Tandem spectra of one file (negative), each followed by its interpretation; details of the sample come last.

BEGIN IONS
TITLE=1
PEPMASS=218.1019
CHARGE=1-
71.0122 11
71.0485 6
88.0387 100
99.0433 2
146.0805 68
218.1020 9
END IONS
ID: pantothenic acid, CC(C)(CO)C(O)C(=O)NCCC(=O)O; C9H17NO5, [M-H]-. No standard was run. tR 3.8 min. Collision energy 35.

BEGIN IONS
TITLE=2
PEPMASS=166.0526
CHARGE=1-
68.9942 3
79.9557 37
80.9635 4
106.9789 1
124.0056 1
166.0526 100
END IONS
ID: Reads as inorganic or metal-containing ion. A better scan would help confirm this. Estimated probability 0.78. tR 4.0 min. Collision energy 35.

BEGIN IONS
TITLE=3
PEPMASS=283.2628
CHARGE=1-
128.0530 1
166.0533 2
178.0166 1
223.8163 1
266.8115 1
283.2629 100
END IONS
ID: Best ion formula, uncertain: C18H35O2-. tR 3.9 min. Collision energy 35.

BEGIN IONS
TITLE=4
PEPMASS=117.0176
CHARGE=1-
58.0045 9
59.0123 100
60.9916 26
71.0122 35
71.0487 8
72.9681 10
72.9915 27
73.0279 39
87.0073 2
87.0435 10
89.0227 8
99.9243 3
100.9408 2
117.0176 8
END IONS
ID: Precursor loses CO2 to 73.0279, CH2O2 to 71.0122. No confident formula. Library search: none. tR 3.6 min. Collision energy 35.

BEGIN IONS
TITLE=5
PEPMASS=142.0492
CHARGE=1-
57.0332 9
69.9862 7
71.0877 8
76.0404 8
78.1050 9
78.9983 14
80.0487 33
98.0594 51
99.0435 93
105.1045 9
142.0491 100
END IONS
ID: Precursor loses HNCO to 99.0435, CO2 to 98.0594. Low-mass fragments fit 76.0404 C2H6NO2-. No confident formula. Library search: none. tR 3.6 min. Collision energy 35.

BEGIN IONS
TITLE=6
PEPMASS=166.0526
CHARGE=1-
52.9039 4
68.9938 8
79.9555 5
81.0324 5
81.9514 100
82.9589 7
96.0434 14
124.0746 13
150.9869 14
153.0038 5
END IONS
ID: Reads as inorganic or metal-containing ion. Estimated probability 0.80. tR 3.1 min. Collision energy 35.

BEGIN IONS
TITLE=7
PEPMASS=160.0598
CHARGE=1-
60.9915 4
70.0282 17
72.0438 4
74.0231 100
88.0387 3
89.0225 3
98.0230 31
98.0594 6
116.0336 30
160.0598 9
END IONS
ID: [M-H]- of C6H11NO4, probably N-acetyl-threonine, CC(=O)NC(C(=O)O)C(C)O. Some main peaks are unassigned, so the spectrum may be mixed. tR 3.9 min. Collision energy 35.

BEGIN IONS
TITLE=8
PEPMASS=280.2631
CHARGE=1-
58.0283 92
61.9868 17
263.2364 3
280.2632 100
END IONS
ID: Ion formula C18H34NO-; adduct and structure open. Some main peaks are unassigned, so the spectrum may be mixed. tR 3.2 min. Collision energy 35.

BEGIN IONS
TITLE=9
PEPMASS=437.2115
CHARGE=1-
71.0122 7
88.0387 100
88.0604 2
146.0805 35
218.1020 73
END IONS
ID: Best ion formula, uncertain: C18H33N2O10-. This ion alone may not settle the call. tR 3.0 min. Collision energy 35.

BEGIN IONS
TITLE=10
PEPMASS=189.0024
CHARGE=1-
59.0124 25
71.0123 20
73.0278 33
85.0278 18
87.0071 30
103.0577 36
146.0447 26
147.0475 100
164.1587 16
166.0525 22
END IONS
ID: Best ion formula, uncertain: C6H5O7-. A better scan would help confirm this. Some main peaks are unassigned, so the spectrum may be mixed. tR 3.6 min. Collision energy 35.

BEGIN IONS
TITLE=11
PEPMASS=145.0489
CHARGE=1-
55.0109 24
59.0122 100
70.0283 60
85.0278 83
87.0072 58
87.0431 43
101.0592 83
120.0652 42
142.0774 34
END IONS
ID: Precursor loses CO2 to 101.0592, C2H4O2 to 85.0278. No confident formula. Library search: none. The spectrum may be mixed. tR 3.8 min. Collision energy 35.

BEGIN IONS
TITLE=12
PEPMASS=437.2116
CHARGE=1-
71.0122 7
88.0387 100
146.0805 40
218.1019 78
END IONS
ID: Ion formula C18H33N2O10-; adduct and structure open. This ion alone may not settle the call. tR 3.4 min. Collision energy 35.

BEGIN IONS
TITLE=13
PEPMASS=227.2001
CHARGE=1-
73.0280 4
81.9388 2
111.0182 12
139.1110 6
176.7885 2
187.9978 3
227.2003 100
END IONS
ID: Best ion formula, uncertain: C14H27O2-. A better scan would help confirm this. tR 3.6 min. Collision energy 35.

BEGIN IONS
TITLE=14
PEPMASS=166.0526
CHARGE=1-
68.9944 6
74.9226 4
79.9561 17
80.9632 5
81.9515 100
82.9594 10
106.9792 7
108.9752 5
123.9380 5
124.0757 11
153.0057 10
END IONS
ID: Reads as inorganic or metal-containing ion. Estimated probability 0.80. tR 3.6 min. Collision energy 35.

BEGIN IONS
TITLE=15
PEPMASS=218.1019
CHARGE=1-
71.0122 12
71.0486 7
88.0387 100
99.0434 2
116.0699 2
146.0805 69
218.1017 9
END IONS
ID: pantothenic acid, CC(C)(CO)C(O)C(=O)NCCC(=O)O; C9H17NO5, [M-H]-. No standard was run. tR 3.3 min. Collision energy 35.

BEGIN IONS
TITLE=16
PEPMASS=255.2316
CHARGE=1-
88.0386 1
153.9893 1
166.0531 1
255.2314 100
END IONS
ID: Best ion formula, uncertain: C16H31O2-. A better scan would help confirm this. tR 3.3 min. Collision energy 35.

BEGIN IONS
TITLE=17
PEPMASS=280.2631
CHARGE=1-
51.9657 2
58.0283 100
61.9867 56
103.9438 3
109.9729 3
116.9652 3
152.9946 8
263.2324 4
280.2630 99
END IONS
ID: Best ion formula, uncertain: C18H34NO-. Some main peaks are unassigned, so the spectrum may be mixed. tR 3.7 min. Collision energy 35.

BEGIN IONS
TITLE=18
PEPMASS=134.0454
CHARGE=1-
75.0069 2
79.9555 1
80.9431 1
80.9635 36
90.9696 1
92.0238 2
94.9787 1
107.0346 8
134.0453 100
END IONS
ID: Precursor loses HCN to 107.0346. Low-mass fragments fit 107.0346 C3H7O4-. No confident formula. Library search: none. tR 3.4 min. Collision energy 35.

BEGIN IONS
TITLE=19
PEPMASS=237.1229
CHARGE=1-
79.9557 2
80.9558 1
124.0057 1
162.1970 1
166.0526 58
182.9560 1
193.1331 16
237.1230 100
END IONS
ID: Best ion formula, uncertain: C12H17N2O3-. A better scan would help confirm this. tR 3.2 min. Collision energy 35.

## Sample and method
Species: Mus musculus
MS platform: Thermo Q Exactive Orbitrap
Preparation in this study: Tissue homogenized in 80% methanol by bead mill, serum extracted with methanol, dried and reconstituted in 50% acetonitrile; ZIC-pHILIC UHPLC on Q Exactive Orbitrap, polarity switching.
Material: fetal heart
Time: embryonic day 12
Health: diabetic pregnancy (hyperglycemic)
Treatment: 13C-glucose infusion of dam for 3 hours
Genotype: Akita diabetic dam
Dataset: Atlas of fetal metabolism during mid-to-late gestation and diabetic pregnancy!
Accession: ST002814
